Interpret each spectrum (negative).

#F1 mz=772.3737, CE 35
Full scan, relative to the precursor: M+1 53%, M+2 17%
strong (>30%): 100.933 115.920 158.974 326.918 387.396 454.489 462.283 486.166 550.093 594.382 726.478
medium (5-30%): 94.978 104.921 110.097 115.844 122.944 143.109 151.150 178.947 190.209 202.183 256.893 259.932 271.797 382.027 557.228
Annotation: No confident match or formula. Eluted at 4.8 min.

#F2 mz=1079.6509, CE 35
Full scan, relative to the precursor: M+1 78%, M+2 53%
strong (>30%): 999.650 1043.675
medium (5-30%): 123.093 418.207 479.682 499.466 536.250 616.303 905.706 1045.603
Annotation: Neutral losses: HCl to 1043.675. Eluted at 4.7 min.

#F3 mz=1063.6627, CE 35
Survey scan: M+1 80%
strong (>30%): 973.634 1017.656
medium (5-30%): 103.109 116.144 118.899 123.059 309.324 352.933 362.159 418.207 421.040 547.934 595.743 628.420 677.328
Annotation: Neutral losses: CH2O2 to 1017.656. Eluted at 4.8 min.

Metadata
Species: Homo sapiens
Mass spectrometer: Obitrap ID-X Tribrid
Study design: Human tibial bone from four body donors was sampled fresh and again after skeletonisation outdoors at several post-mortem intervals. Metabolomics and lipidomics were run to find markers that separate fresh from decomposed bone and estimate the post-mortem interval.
Time: 834 days post-mortem
Material: tibial bone
Method: HILIC, negative ESI, metabolomics
Clinical group: deceased body donor
Decomposition stage: Skeletonised
Project: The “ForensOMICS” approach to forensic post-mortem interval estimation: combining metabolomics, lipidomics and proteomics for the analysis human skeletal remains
